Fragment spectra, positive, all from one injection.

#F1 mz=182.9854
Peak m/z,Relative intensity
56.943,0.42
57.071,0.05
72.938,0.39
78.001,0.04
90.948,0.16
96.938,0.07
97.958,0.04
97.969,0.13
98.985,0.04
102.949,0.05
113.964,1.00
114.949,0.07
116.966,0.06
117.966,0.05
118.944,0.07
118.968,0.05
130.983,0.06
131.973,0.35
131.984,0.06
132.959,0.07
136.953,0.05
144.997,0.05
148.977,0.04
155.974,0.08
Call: Likely inorganic or metal-containing ion. Estimated probability 0.80. RT 4.9 min.

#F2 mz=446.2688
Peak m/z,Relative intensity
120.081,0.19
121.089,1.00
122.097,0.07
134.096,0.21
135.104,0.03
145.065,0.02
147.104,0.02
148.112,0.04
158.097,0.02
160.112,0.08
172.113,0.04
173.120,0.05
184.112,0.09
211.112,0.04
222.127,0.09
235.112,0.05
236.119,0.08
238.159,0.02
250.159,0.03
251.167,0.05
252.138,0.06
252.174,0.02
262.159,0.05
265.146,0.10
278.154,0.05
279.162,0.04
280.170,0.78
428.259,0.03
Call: Fragments: 280.170 C19H22NO+, 134.096 C9H12N+, 120.081 C8H10N+. Tentatively CC#CC1(O)OCCC2C3CCC4=CC(=O)CCC4=C3C(c3ccc(N(C)C)cc3)CC21C or a related isomer (C29H35NO3, [M+H]+). Estimated probability 0.50. RT 5.3 min.
Chance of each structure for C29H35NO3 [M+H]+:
- CN(C)c1ccc(C2CC3(C)C(CCC3(O)C#CCO)C3CCC4=CC(=O)CCC4=C23)cc1 0.15
- CC#CC1(O)CCC2C3CCC4=CC(=O)CCC4=C3C(c3ccc(N(C)C)cc3)OCC21C 0.11
- CC#CC1(O)OCCC2C3CCC4=CC(=O)CCC4=C3C(c3ccc(N(C)C)cc3)CC21C 0.05
- something else 0.69

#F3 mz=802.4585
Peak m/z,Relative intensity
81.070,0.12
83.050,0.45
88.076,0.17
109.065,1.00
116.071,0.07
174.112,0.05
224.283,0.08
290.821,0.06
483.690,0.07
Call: Tentatively COC1C(OC(C)=O)CC(=O)OC(C)CC=CC(O)C(C)CC(CC=O)C1OC1OC(C)C(OC2CC(C)(O)C(OC(=O)CC(C)C)C(C)O2)C(N(C)C)C1O or a related isomer (C40H67NO15, [M+H]+). Likely class: Carboxylic acids and derivatives. Estimated probability 0.52. RT 5.3 min.
Chance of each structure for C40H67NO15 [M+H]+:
- COC1C(OC(C)=O)CC(=O)OC(C)CC=CC(O)C(C)CC(CC=O)C1OC1OC(C)C(OC2CC(C)(O)C(OC(=O)CC(C)C)C(C)O2)C(N(C)C)C1O 0.14
- CCC(=O)OC1CC(=O)OC(C)CC=CC=CC(O)C(C)CC(CCO)C(OC2OC(C)C(OC3CC(C)(O)C(OC(C)=O)C(C)O3)C(N(C)C)C2O)C1OC (in silico) 0.11
- something else 0.75

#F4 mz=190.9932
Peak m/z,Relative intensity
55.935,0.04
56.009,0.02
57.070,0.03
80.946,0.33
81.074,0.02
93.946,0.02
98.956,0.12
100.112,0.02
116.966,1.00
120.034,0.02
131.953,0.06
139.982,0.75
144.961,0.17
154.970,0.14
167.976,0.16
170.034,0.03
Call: Likely inorganic or metal-containing ion. Estimated probability 0.80. RT 5.0 min.

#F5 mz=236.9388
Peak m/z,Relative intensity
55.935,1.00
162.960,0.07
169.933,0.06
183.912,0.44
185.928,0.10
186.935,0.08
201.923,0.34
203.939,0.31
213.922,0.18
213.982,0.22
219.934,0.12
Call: Likely inorganic or metal-containing ion. Estimated probability 0.80. RT 4.9 min.

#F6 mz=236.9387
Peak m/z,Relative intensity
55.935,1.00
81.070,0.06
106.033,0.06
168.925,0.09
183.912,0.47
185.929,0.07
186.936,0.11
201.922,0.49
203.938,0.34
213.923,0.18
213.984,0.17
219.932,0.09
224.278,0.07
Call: Likely inorganic or metal-containing ion. Estimated probability 0.80. RT 5.3 min.

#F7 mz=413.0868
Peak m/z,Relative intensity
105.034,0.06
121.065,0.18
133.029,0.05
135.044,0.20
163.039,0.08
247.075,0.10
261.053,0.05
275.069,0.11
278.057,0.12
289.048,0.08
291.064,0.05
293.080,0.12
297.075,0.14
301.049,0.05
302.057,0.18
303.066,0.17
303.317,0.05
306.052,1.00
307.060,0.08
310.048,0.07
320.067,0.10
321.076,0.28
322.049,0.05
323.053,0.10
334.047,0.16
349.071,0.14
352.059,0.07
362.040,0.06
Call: Neutral losses: CH2O2 + H2O to 349.071. Ion C21H17O9+, likely [M+H]+ of C21H16O9; structure open. A better scan would help confirm this. Estimated probability 0.77. RT 4.8 min.

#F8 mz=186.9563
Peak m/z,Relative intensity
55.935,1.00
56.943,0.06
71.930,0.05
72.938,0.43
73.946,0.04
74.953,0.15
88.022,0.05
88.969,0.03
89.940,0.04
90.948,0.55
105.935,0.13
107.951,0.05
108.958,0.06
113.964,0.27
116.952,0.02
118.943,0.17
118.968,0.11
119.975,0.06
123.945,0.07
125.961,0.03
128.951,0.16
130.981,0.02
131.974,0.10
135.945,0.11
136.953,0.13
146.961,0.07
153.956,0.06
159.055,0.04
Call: Likely inorganic or metal-containing ion. Estimated probability 0.80. RT 5.2 min.

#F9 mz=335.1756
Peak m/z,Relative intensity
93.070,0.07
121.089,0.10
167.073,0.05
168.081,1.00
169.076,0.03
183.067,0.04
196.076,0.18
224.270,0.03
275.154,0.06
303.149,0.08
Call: Peaks explained: 303.149 C20H19N2O+, 196.076 C13H10NO+, 168.081 C12H10N+. [M+H]+ of C21H22N2O2; best candidate, uncertain: C=CC12C=CCN3CCC4(C(=C(C(=O)OC)C1)Nc1ccccc14)C32. Estimated probability 0.51. RT 4.7 min.
Chance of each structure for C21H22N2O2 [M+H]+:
- C=CC12C=CCN3CCC4(C(=C(C(=O)OC)C1)Nc1ccccc14)C32 0.51
- C=CC12C=CCN3CCC4(c5ccccc5N=CC4(C(=O)OC)C1)C32 0.17
- C=CC12C=CCN3CCC4(c5ccccc5N5C4C5(C(=O)OC)C1)C32 0.08
- something else 0.24

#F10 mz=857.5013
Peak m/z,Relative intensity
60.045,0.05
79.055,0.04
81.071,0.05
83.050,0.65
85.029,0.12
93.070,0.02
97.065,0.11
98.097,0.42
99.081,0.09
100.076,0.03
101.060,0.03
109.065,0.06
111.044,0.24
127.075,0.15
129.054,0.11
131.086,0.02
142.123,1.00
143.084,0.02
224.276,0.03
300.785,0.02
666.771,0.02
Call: Tentative composition C43H73N2O15+. Likely class: Organooxygen compounds. Estimated probability 0.74. RT 4.7 min.

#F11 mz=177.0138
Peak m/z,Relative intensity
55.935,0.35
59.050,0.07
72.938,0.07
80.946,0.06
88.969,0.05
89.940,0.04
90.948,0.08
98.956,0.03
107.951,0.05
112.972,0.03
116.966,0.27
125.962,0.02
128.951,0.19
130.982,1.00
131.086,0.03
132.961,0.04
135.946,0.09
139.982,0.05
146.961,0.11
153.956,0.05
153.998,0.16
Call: Likely inorganic or metal-containing ion. Estimated probability 0.80. RT 5.3 min.

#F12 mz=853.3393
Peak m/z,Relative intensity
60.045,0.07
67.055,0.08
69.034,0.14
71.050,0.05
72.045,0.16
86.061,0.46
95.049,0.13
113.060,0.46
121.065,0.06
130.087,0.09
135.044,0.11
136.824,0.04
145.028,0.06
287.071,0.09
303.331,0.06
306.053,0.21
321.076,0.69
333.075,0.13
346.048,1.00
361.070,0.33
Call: By mass alone: 113.060 C6H9O2+, 95.049 C6H7O+, 86.061 C4H8NO+, 72.045 C3H6NO+, 69.034 C4H5O+. No formula scored well. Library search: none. RT 4.9 min.

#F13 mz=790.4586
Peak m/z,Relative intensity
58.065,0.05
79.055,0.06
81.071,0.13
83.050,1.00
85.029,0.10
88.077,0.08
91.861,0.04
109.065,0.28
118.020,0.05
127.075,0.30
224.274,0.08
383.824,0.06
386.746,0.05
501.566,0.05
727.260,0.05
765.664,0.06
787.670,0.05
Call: Tentative composition C39H68NO15+. Estimated probability 0.85. RT 5.4 min.

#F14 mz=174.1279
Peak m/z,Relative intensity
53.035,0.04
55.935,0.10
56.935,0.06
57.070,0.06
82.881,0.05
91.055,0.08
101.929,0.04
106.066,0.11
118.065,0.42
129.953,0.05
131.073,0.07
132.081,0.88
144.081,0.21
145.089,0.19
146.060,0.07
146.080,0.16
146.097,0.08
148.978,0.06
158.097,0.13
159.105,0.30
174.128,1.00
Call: Neutral losses: C3H6 to 132.081, C4H8 to 118.065, C5H8 to 106.066. Peaks explained: 158.097 C11H12N+, 146.097 C10H12N+, 144.081 C10H10N+, 132.081 C9H10N+, 118.065 C8H8N+, 106.066 C7H8N+. Likely 2,2,4-Trimethyl-1,2-dihydroquinoline, CC1=CC(C)(C)Nc2ccccc21 (C12H15N, [M+H]+). Likely class: Quinolines and derivatives. Estimated probability 0.88. RT 4.7 min.
Chance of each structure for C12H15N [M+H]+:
- 2,2,4-Trimethyl-1,2-dihydroquinoline, CC1=CC(C)(C)Nc2ccccc21 0.88
- something else 0.12

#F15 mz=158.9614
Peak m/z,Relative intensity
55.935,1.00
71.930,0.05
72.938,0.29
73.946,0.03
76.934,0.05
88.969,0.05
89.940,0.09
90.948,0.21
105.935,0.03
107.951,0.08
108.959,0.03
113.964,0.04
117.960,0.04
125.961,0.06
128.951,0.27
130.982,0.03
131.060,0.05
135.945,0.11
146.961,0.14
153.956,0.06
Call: Likely inorganic or metal-containing ion. Estimated probability 0.80. RT 4.8 min.

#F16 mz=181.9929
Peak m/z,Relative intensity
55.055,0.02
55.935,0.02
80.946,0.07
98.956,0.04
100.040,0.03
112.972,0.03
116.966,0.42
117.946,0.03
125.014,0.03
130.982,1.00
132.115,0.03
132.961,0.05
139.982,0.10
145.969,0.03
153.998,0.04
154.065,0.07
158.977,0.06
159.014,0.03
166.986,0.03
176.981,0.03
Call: Likely inorganic or metal-containing ion. Estimated probability 0.80. RT 4.6 min.

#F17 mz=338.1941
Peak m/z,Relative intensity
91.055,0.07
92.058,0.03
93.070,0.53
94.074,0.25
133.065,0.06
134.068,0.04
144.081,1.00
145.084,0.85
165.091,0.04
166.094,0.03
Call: The ion is C21H25N2O2+. Likely class: Ibogan-type alkaloids. What was isolated is the M+1 isotope of that ion. Estimated probability 0.98. RT 4.6 min.

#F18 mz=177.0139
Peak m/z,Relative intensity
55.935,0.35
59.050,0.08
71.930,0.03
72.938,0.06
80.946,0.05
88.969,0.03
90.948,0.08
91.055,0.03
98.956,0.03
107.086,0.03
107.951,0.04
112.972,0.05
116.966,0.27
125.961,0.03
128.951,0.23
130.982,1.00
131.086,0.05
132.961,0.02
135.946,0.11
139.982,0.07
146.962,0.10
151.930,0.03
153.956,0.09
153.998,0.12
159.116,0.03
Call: Likely inorganic or metal-containing ion. Estimated probability 0.80. RT 4.9 min.

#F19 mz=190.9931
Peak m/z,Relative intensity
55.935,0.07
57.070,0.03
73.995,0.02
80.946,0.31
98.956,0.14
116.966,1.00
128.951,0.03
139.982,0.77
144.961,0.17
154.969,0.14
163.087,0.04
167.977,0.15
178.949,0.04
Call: Likely inorganic or metal-containing ion. Estimated probability 0.80. RT 5.3 min.

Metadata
MS platform: Q Exactive HF
Preparation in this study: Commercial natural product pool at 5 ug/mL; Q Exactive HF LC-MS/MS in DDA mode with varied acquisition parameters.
Method: DDA, NCE 50
Dose: 5 ug/mL
Material: commercial natural products pool
Project: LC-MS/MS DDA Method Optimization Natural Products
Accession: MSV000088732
